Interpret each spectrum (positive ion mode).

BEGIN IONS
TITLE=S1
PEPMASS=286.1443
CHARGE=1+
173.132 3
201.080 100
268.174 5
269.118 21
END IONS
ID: Best ion formula, uncertain: C17H20NO3+. RT 4.2 min.

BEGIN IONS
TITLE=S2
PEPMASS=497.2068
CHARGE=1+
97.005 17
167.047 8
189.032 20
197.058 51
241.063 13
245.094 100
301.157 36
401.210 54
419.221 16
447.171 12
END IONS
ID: Best ion formula, uncertain: C21H39O9P2+. (p = 0.51). RT 4.3 min.
Assigned peaks: 447.171: C20H33O7P2+ loss of CH6O2; 401.210: C20H34O6P+ loss of CH5O3P; 301.157: C15H26O4P+; 245.094: C11H18O4P+; 241.063: C11H14O4P+; 197.058: C6H14O5P+; 189.032: C7H10O4P+; 167.047: C5H12O4P+; 97.005: CH6O3P+

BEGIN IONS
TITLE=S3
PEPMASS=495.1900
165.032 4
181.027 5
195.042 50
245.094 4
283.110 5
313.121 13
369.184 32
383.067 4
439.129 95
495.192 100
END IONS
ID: Candidate ion formulas, none certain: C21H37O9P2+ (100% of fragment height). RT 4.4 min.

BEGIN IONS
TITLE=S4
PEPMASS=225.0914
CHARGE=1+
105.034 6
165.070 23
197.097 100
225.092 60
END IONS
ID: [M+H-H2O]+ of C15H14O3; best candidate, uncertain: methyl 2-hydroxy-2,2-diphenylacetate, COC(=O)C(O)(c1ccccc1)c1ccccc1. (p = 0.69). RT 4.4 min.
Structure candidates for C15H14O3 [M+H-H2O]+, most likely first: methyl 2-hydroxy-2,2-diphenylacetate, COC(=O)C(O)(c1ccccc1)c1ccccc1 (69%); not listed (31%)
Assigned peaks: 225.092: C15H13O2+ (precursor); 197.097: C14H13O+ loss of CO; 165.070: C13H9+ loss of C2H4O2; 105.034: C7H5O+

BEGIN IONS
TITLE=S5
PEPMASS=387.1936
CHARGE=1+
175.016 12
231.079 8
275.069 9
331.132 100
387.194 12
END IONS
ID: Neutral losses: C4H8 to 331.132. Candidate ion formulas, none certain: C19H32O6P+ (100% of fragment height); C24H28NaO3+ (100% of fragment height). Top candidate: [M+H]+ of C19H31O6P. Under C19H32O6P+: fragments: 331.132 C15H24O6P+, 275.069 C11H16O6P+, 231.079 C10H16O4P+, 175.016 C6H8O4P+. RT 4.4 min.

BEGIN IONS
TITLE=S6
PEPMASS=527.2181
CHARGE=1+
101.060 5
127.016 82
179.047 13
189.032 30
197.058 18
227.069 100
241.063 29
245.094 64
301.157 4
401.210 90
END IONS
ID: Ion C22H41O10P2+, likely [M+H]+ of C22H40O10P2; structure open. (p = 0.81). RT 4.5 min.
Structure candidates for C22H40O10P2 [M+H]+, most likely first: COP(=O)(OC)OCC(CO)(CO)COP(=O)(OC)Oc1ccc(C(C)(C)C)cc1C(C)(C)C (in silico) (14%); not listed (86%)
Assigned peaks: 401.210: C20H34O6P+; 245.094: C11H18O4P+; 241.063: C11H14O4P+; 227.069: C7H16O6P+; 197.058: C6H14O5P+; 189.032: C7H10O4P+; 179.047: C6H12O4P+; 127.016: C2H8O4P+; 101.060: C5H9O2+

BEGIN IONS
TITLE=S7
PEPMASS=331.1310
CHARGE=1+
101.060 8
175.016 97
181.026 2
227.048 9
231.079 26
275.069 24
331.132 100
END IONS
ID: Best ion formula, uncertain: C15H24O6P+. (p = 0.50). RT 4.6 min.
Structure candidates for C15H23O6P [M+H]+, most likely first: CCCCOP(=O)(OCC1(CO)COC1)Oc1ccccc1 (in silico) (15%); not listed (85%)
Assigned peaks: 331.132: C15H24O6P+ (precursor); 275.069: C11H16O6P+ loss of C4H8; 231.079: C10H16O4P+; 227.048: C10H12O4P+; 175.016: C6H8O4P+; 101.060: C5H9O2+

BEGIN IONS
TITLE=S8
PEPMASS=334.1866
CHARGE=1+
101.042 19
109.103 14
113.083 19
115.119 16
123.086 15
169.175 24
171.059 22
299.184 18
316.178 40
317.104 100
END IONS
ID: Composition C15H28NO7+; not identified further. A better scan would help confirm this. Some main peaks are unassigned, so the spectrum may be mixed. RT 4.8 min.

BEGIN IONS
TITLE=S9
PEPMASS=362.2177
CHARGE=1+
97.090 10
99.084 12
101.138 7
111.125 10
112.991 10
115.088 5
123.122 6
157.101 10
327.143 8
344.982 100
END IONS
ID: Composition C17H32NO7+; not identified further. A better scan would help confirm this. Some main peaks are unassigned, so the spectrum may be mixed. RT 4.9 min.

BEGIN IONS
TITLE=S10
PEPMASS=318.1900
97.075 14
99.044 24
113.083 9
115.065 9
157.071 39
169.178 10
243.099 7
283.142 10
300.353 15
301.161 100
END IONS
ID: Composition C15H28NO6+; not identified further. A better scan would help confirm this. RT 5.0 min.

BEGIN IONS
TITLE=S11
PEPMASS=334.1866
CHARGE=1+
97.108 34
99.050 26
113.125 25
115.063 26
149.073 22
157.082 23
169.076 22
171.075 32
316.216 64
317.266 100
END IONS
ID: Composition C15H28NO7+; not identified further. A better scan would help confirm this. Some main peaks are unassigned, so the spectrum may be mixed. RT 5.2 min.

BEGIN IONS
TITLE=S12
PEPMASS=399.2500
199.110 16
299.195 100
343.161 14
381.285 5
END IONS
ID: Composition C18H40O7P+; not identified further. A better scan would help confirm this. Some main peaks are unassigned, so the spectrum may be mixed. RT 5.2 min.

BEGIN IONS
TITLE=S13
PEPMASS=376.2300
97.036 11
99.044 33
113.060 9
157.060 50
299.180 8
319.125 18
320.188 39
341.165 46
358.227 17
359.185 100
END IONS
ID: Fragments with one fitting formula: 113.060 C6H9O2+, 99.044 C5H7O2+. RT 5.3 min.

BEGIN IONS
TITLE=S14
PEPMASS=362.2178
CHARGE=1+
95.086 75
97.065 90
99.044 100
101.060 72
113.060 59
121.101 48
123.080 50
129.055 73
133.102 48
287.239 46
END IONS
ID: Best ion formula, uncertain: C17H32NO7+. (p = 0.65). RT 5.3 min.
Assigned peaks: 133.102: C10H13+; 129.055: C6H9O3+; 123.080: C8H11O+; 121.101: C9H13+; 113.060: C6H9O2+; 101.060: C5H9O2+; 99.044: C5H7O2+; 97.065: C6H9O+; 95.086: C7H11+

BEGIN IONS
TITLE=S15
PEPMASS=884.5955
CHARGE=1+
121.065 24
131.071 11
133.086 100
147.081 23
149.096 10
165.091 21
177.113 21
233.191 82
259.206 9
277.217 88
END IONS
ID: Ion C44H86NO16+, likely [M+NH4]+ of C44H82O16; structure open. (p = 0.72). RT 5.4 min.
Structure candidates for C44H82O16 [M+NH4]+, most likely first: CC(C)(C)CC(C)(C)c1ccc(OCCOCCOCCOCCOCCOCCOCCOCCOCCOCCOCCOCCOCCOCCOCCO)cc1 (42%); CCCCCCCCc1ccc(OCCOCCOCCOCCOCCOCCOCCOCCOCCOCCOCCOCCOCCOCCOCCO)cc1 (12%); not listed (46%)
Assigned peaks: 277.217: C18H29O2+; 259.206: C18H27O+; 233.191: C16H25O+; 177.113: C8H17O4+; 165.091: C10H13O2+; 149.096: C10H13O+; 147.081: C10H11O+; 133.086: C6H13O3+; 131.071: C6H11O3+; 121.065: C8H9O+

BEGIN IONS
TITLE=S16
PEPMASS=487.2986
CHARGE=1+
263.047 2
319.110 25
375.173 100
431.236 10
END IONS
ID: [M+H]+ of C29H43O4P; best candidate, uncertain: CC(C)(C)c1cc2c(c(C(C)(C)C)c1)OP(=O)(O)Oc1c(cc(C(C)(C)C)cc1C(C)(C)C)C2. Likely class: Organic phosphoric acids and derivatives. (p = 0.54). RT 5.4 min.
Structure candidates for C29H43O4P [M+H]+, most likely first: CC(C)(C)c1cc2c(c(C(C)(C)C)c1)OP(=O)(O)Oc1c(cc(C(C)(C)C)cc1C(C)(C)C)C2 (54%); CC(C)(C)c1ccc2c(C(C)(C)C)c1Cc1c(C(C)(C)C)ccc(c1C(C)(C)C)OP(=O)(O)O2 (4%); COP1(=O)Oc2c(cc(C(C)(C)C)cc2C(C)(C)C)-c2cc(C(C)(C)C)cc(C(C)(C)C)c2O1 (4%); CC(C)(C)c1cc2c(c(C(C)(C)C)c1)Cc1c(cc(C(C)(C)C)cc1C(C)(C)C)OP(=O)(O)O2 (4%); not listed (34%)
Assigned peaks: 431.236: C25H36O4P+ loss of C4H8; 375.173: C21H28O4P+; 319.110: C17H20O4P+

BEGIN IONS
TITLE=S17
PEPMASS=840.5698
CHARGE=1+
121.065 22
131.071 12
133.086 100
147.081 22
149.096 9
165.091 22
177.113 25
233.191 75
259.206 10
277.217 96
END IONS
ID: Ion C42H82NO15+, likely [M+NH4]+ of C42H78O15; structure open. (p = 0.90). RT 5.4 min.
Structure candidates for C42H78O15 [M+NH4]+, most likely first: Triton X-100.14, CC(C)(C)CC(C)(C)c1ccc(OCCOCCOCCOCCOCCOCCOCCOCCOCCOCCOCCOCCOCCOCCO)cc1 (45%); CCCCCCCCc1ccc(OCCOCCOCCOCCOCCOCCOCCOCCOCCOCCOCCOCCOCCOCCO)cc1 (15%); not listed (40%)
Assigned peaks: 277.217: C18H29O2+; 259.206: C18H27O+; 233.191: C16H25O+; 177.113: C8H17O4+; 165.091: C10H13O2+; 149.096: C10H13O+; 147.081: C10H11O+; 133.086: C6H13O3+; 131.071: C6H11O3+; 121.065: C8H9O+

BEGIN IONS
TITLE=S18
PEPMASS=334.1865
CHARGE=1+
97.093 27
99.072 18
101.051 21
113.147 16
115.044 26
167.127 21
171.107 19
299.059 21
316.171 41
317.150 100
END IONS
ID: Composition C15H28NO7+; not identified further. A better scan would help confirm this. Some main peaks are unassigned, so the spectrum may be mixed. RT 5.6 min.

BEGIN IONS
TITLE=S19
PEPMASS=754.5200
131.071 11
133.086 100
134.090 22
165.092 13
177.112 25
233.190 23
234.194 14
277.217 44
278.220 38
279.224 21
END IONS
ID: Fragments with one fitting formula: 133.086 C6H13O3+, 131.071 C6H11O3+. RT 5.6 min.

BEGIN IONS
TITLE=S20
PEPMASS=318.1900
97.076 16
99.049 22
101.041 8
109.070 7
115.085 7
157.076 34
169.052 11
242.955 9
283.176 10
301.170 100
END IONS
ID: Composition C15H28NO6+; not identified further. A better scan would help confirm this. Some main peaks are unassigned, so the spectrum may be mixed. RT 5.6 min.

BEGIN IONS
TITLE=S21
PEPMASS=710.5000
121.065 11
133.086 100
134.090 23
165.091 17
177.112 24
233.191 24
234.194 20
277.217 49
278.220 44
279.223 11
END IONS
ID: Fragments with one fitting formula: 133.086 C6H13O3+, 121.065 C8H9O+. RT 5.7 min.

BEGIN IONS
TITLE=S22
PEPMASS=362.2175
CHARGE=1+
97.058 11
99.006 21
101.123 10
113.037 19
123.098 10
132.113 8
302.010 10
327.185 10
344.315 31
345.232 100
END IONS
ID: Composition C17H32NO7+; not identified further. A better scan would help confirm this. Some main peaks are unassigned, so the spectrum may be mixed. RT 5.7 min.

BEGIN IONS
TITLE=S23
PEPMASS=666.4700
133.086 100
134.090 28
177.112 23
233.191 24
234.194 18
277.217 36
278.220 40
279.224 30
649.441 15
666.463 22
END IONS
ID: Ion C34H66NO11+, likely [M+NH4]+ of C34H62O11; structure open. What was isolated is the M+2 isotope of that ion. (p = 0.83). RT 5.7 min.

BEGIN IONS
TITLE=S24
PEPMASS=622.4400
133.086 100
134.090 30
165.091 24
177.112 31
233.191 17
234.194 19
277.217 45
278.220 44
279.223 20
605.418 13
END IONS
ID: Fragments with one fitting formula: 133.086 C6H13O3+. RT 5.8 min.

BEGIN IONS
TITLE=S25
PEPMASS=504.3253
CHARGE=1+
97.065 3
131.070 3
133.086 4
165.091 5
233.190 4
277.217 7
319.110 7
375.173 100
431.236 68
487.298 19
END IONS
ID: Best ion formula, uncertain: C29H47NO4P+. (p = 0.59). RT 5.9 min.
Structure candidates for C29H43O4P [M+NH4]+, most likely first: CC(C)(C)c1cc2c(c(C(C)(C)C)c1)OP(=O)(O)Oc1c(cc(C(C)(C)C)cc1C(C)(C)C)C2 (47%); not listed (53%)
Assigned peaks: 487.298: C29H44O4P+ loss of NH3; 431.236: C25H36O4P+ loss of C4H11N; 375.173: C21H28O4P+; 319.110: C17H20O4P+

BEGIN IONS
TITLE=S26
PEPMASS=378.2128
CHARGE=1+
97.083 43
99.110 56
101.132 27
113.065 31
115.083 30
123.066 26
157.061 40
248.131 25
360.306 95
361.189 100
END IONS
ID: Fragments with one fitting formula: 157.061 C6H9N2O3+. RT 6.0 min.

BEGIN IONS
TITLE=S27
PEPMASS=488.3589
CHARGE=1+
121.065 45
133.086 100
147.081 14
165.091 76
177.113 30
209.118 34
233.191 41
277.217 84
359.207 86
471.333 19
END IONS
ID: Likely CC(C)(C)CC(C)(C)c1ccc(OCCOCCOCCOCCOCCOCCO)cc1 (C26H46O7, [M+NH4]+). (p = 0.73). RT 6.0 min.
Structure candidates for C26H46O7 [M+NH4]+, most likely first: CC(C)(C)CC(C)(C)c1ccc(OCCOCCOCCOCCOCCOCCO)cc1 (73%); not listed (27%)
Assigned peaks: 471.333: C26H47O7+ loss of NH3; 359.207: C18H31O7+ (piece *c1ccc(OCCOCCOCCOCCOCCOCCO)cc1); 233.191: C16H25O+ (piece *CCOc1ccc(C(C)(C)CC(C)(C)C)cc1); 209.118: C12H17O3+; 165.091: C10H13O2+; 147.081: C10H11O+; 121.065: C8H9O+

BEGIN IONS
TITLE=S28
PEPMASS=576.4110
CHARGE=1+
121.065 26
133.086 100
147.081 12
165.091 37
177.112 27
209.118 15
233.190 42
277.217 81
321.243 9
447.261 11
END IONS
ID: [M+NH4]+ of C30H54O9; best candidate, uncertain: Anapoe-X-114, CC(C)(C)CC(C)(C)c1ccc(OCCOCCOCCOCCOCCOCCOCCOCCO)cc1. (p = 0.61). RT 6.1 min.
Structure candidates for C30H54O9 [M+NH4]+, most likely first: Anapoe-X-114, CC(C)(C)CC(C)(C)c1ccc(OCCOCCOCCOCCOCCOCCOCCOCCO)cc1 (61%); not listed (39%)
Assigned peaks: 447.261: C22H39O9+; 277.217: C18H29O2+; 233.190: C16H25O+; 209.118: C12H17O3+; 177.112: C8H17O4+; 165.091: C10H13O2+; 147.081: C10H11O+; 133.086: C6H13O3+; 121.065: C8H9O+

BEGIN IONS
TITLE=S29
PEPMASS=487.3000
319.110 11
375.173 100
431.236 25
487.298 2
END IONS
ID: [M+H]+ of C29H43O4P; best candidate, uncertain: CC(C)(C)c1cc2c(c(C(C)(C)C)c1)OP(=O)(O)Oc1c(cc(C(C)(C)C)cc1C(C)(C)C)C2. (p = 0.52). RT 6.1 min.
Structure candidates for C29H43O4P [M+H]+, most likely first: CC(C)(C)c1cc2c(c(C(C)(C)C)c1)OP(=O)(O)Oc1c(cc(C(C)(C)C)cc1C(C)(C)C)C2 (52%); CC(C)(C)c1ccc2c(C(C)(C)C)c1Cc1c(C(C)(C)C)ccc(c1C(C)(C)C)OP(=O)(O)O2 (4%); COP1(=O)Oc2c(cc(C(C)(C)C)cc2C(C)(C)C)-c2cc(C(C)(C)C)cc(C(C)(C)C)c2O1 (4%); CC(C)(C)c1cc2c(c(C(C)(C)C)c1)Cc1c(cc(C(C)(C)C)cc1C(C)(C)C)OP(=O)(O)O2 (4%); not listed (36%)
Assigned peaks: 487.298: C29H44O4P+ (precursor); 431.236: C25H36O4P+ loss of C4H8; 375.173: C21H28O4P+; 319.110: C17H20O4P+

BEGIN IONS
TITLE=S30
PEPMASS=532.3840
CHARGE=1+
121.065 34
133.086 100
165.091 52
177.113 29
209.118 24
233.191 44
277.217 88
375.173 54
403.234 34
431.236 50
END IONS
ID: Likely CC(C)(C)CC(C)(C)c1ccc(OCCOCCOCCOCCOCCOCCOCCO)cc1 (C28H50O8, [M+NH4]+). (p = 0.73). RT 6.1 min.
Structure candidates for C28H50O8 [M+NH4]+, most likely first: CC(C)(C)CC(C)(C)c1ccc(OCCOCCOCCOCCOCCOCCOCCO)cc1 (73%); not listed (27%)
Assigned peaks: 403.234: C20H35O8+ (piece *c1ccc(OCCOCCOCCOCCOCCOCCOCCO)cc1); 277.217: C18H29O2+ (piece *CCOCCOc1ccc(C(C)(C)CC(C)(C)C)cc1); 233.191: C16H25O+ (piece *CCOc1ccc(C(C)(C)CC(C)(C)C)cc1); 209.118: C12H17O3+; 165.091: C10H13O2+; 121.065: C8H9O+

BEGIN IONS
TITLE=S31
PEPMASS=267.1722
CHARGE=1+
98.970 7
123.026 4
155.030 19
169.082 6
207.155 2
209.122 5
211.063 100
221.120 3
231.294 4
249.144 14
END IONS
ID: Best ion formula, uncertain: C12H28O4P+. A better scan would help confirm this. Some main peaks are unassigned, so the spectrum may be mixed. RT 6.1 min.

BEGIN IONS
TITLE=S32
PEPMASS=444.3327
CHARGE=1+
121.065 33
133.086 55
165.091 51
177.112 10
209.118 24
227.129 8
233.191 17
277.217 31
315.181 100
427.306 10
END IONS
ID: Likely CC(C)(C)CC(C)(C)c1ccc(OCCOCCOCCOCCOCCO)cc1 (C24H42O6, [M+NH4]+). Likely class: Benzene and substituted derivatives. (p = 0.71). RT 6.1 min.
Structure candidates for C24H42O6 [M+NH4]+, most likely first: CC(C)(C)CC(C)(C)c1ccc(OCCOCCOCCOCCOCCO)cc1 (71%); CCCCCC(C)(C)c1ccc(OCCOCCOCCOCCOCCO)cc1 (4%); not listed (25%)
Assigned peaks: 427.306: C24H43O6+ loss of NH3; 315.181: C16H27O6+ (piece *c1ccc(OCCOCCOCCOCCOCCO)cc1); 233.191: C16H25O+ (piece *CCOc1ccc(C(C)(C)CC(C)(C)C)cc1); 227.129: C12H19O4+; 209.118: C12H17O3+; 165.091: C10H13O2+; 121.065: C8H9O+

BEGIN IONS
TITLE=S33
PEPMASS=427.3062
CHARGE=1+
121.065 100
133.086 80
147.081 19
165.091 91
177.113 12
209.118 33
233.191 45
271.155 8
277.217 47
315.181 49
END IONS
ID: [M+H]+ of C24H42O6; best candidate, uncertain: CC(C)(C)CC(C)(C)c1ccc(OCCOCCOCCOCCOCCO)cc1. Likely class: Benzene and substituted derivatives. (p = 0.69). RT 6.2 min.
Structure candidates for C24H42O6 [M+H]+, most likely first: CC(C)(C)CC(C)(C)c1ccc(OCCOCCOCCOCCOCCO)cc1 (69%); CCCCCC(C)(C)c1ccc(OCCOCCOCCOCCOCCO)cc1 (4%); not listed (27%)
Assigned peaks: 315.181: C16H27O6+; 277.217: C18H29O2+; 271.155: C14H23O5+; 233.191: C16H25O+; 209.118: C12H17O3+; 165.091: C10H13O2+; 147.081: C10H11O+; 121.065: C8H9O+

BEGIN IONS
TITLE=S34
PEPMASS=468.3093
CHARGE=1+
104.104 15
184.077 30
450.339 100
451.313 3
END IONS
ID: Composition C22H47NO7P+; not identified further. Some main peaks are unassigned, so the spectrum may be mixed. RT 6.3 min.

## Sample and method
Source: Homo sapiens
MS platform: LTQ Velos ETD
Study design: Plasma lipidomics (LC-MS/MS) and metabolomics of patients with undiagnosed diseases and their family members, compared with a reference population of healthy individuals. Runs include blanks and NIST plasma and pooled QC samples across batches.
Material: blood plasma
Method: LC-MS/MS lipidomics, positive mode
Study: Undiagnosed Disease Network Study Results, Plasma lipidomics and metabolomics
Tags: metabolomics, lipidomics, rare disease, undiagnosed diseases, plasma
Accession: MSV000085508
